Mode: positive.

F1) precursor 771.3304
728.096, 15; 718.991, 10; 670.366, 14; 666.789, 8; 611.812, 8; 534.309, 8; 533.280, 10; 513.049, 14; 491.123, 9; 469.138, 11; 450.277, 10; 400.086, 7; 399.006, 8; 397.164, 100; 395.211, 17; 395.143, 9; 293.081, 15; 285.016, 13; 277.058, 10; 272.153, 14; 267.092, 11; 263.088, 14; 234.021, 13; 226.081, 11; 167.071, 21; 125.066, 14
Tentatively Hexahydrocurcumin, COc1cc(CCC(=O)CC(O)CCc2ccc(O)c(OC)c2)ccc1O or a related isomer (C21H26O6, [2M+Na]+). Another ion of the same compound would help confirm this. Observed at 238 s.
Fragment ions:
- 167.071 C9H11O3+
- 263.088 C12H16NaO5+
- 293.081 C18H13O4+
- 469.138 C21H25O12+

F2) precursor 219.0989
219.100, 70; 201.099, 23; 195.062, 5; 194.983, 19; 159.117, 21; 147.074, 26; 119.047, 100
Ion C11H16NaO3+, likely [M+Na]+ of C11H16O3; structure open. Observed at 244 s.
Fragment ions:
- 119.047 C6H8NaO+
- 219.100 C11H16NaO3+ precursor

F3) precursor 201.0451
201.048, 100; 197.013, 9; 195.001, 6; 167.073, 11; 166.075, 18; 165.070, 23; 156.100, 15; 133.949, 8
Ion formula C13H10Cl+; adduct and structure open. This scan alone may not settle the call. Observed at 246 s.

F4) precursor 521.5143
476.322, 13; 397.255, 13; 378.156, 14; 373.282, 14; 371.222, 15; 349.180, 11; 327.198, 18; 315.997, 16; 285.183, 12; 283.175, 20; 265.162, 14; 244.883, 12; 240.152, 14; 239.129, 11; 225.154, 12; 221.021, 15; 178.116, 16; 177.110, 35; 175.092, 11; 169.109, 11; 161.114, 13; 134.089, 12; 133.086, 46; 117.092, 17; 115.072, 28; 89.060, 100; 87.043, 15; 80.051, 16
By mass alone: 117.092 C6H13O2+, 89.060 C4H9O2+, 87.043 C4H7O2+. Observed at 277 s.

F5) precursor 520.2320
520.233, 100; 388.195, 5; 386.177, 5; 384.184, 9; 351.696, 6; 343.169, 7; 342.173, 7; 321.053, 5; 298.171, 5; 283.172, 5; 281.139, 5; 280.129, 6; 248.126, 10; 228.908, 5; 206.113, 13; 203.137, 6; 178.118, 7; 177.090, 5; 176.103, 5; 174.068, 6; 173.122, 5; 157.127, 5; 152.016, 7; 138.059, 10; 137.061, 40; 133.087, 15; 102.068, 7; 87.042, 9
By mass alone: 137.061 C8H9O2+, 133.087 C6H13O3+. Observed at 289 s.

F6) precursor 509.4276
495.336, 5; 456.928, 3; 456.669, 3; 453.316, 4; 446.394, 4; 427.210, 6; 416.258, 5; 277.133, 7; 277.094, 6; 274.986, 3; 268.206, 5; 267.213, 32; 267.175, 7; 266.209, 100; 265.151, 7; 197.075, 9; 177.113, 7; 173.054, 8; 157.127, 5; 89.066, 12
Tentatively N-lauroylethanolamine, CCCCCCCCCCCC(=O)NCCO or a related isomer (C14H29NO2, [2M+Na]+). Another ion of the same compound would help confirm this. Observed at 324 s.
Fragment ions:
- 173.054 C4H10N2NaO4+
- 266.209 C14H29NNaO2+

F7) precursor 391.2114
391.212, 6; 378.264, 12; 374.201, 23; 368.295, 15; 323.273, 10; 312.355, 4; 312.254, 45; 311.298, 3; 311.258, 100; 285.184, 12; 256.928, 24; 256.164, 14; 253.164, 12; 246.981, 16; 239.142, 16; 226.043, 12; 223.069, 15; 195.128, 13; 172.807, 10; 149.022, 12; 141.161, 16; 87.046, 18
Ion formula probably C17H36NaO6S+. Another ion of the same compound would help confirm this. Observed at 376 s.

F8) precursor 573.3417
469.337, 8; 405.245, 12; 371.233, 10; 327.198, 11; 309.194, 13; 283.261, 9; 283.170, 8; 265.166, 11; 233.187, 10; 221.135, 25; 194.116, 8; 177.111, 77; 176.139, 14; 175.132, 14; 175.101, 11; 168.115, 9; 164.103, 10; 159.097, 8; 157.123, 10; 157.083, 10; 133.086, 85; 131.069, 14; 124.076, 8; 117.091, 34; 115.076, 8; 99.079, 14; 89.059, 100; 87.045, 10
By mass alone: 115.076 C6H11O2+, 89.059 C4H9O2+, 87.045 C4H7O2+. Observed at 401 s.

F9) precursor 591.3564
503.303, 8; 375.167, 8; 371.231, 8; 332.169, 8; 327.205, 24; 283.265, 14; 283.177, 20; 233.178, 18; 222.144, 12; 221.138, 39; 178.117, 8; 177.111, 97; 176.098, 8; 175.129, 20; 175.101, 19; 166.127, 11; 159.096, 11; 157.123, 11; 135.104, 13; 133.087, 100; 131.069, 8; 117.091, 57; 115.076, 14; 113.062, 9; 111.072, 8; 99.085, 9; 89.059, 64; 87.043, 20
Likely HO-PEG13-OH, OCCOCCOCCOCCOCCOCCOCCOCCOCCOCCOCCOCCOCCO (C26H54O14, [M+H]+). Class: Organooxygen compounds. Observed at 402 s.
Structure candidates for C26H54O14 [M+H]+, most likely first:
- HO-PEG13-OH, OCCOCCOCCOCCOCCOCCOCCOCCOCCOCCOCCOCCOCCO 0.83
- something else 0.17
Fragment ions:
- 89.059 C4H9O2+ from *CCOCCO
- 115.076 C6H11O2+
- 117.091 C6H13O2+
- 133.087 C6H13O3+ from *CCOCCOCCO
- 157.123 C9H17O2+
- 221.138 C10H21O5+ from *CCOCCOCCOCCOCCO
- 283.177 C12H27O7+ from *OCCOCCOCCOCCOCCOCCO
- 283.265 C18H35O2+
- 503.303 C22H47O12+ from *OCCOCCOCCOCCOCCOCCOCCOCCOCCOCCOCCO

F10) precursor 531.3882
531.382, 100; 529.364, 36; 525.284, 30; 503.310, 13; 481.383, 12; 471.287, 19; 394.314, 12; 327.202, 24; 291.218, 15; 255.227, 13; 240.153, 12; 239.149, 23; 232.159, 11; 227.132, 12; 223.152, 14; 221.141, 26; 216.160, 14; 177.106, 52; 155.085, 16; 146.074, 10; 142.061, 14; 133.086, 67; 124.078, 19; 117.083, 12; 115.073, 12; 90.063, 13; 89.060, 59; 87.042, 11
By mass alone: 89.060 C4H9O2+. Observed at 402 s.

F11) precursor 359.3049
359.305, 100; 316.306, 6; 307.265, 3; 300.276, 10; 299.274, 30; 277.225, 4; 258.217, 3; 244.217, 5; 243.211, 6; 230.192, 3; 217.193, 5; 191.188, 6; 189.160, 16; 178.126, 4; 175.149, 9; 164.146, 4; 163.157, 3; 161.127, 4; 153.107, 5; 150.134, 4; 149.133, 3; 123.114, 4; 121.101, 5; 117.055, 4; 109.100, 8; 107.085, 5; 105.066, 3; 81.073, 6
By mass alone: 149.133 C11H17+, 121.101 C9H13+, 117.055 C5H9O3+. Observed at 406 s.

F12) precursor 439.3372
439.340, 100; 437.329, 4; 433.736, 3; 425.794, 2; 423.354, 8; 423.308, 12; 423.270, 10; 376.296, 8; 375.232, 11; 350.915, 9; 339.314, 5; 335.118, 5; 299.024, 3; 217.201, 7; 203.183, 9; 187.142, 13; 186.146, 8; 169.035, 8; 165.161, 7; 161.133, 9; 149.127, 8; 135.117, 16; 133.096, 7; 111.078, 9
By mass alone: 161.133 C12H17+, 135.117 C10H15+. Observed at 484 s.

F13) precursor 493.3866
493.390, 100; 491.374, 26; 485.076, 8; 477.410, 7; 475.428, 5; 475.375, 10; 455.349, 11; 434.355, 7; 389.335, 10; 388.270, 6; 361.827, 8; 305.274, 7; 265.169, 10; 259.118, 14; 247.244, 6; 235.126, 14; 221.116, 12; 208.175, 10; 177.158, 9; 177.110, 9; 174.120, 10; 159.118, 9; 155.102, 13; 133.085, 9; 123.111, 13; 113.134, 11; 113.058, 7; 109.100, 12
Mass differences fit H2O to 475.375. By mass alone: 159.118 C12H15+, 113.134 C8H17+. Observed at 488 s.

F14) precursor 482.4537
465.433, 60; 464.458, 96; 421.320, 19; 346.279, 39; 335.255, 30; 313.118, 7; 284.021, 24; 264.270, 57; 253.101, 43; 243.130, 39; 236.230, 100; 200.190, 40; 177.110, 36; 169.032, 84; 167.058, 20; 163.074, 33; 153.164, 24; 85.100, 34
By mass alone: 153.164 C11H21+, 85.100 C6H13+. Observed at 517 s.

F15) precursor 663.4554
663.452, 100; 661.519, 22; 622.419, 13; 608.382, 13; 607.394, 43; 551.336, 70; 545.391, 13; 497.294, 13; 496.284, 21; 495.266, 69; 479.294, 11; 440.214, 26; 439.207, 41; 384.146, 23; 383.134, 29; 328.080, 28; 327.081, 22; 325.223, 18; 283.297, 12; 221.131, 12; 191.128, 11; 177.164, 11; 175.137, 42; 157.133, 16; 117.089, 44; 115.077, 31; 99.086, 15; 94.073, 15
Ion C42H64O4P+, likely [M+H]+ of C42H63O4P; structure open. Observed at 537 s.

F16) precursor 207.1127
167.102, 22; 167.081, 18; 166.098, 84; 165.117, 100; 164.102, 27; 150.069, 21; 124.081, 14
Ion formula probably C11H15N2O2+. Another ion of the same compound would help confirm this. Observed at 548 s.

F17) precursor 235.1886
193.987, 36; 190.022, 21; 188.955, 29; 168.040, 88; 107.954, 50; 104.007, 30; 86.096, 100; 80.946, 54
By mass alone: 86.096 C5H12N+. Observed at 588 s.

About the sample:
Sample origin: Homo sapiens
MS platform: maXis
Preparation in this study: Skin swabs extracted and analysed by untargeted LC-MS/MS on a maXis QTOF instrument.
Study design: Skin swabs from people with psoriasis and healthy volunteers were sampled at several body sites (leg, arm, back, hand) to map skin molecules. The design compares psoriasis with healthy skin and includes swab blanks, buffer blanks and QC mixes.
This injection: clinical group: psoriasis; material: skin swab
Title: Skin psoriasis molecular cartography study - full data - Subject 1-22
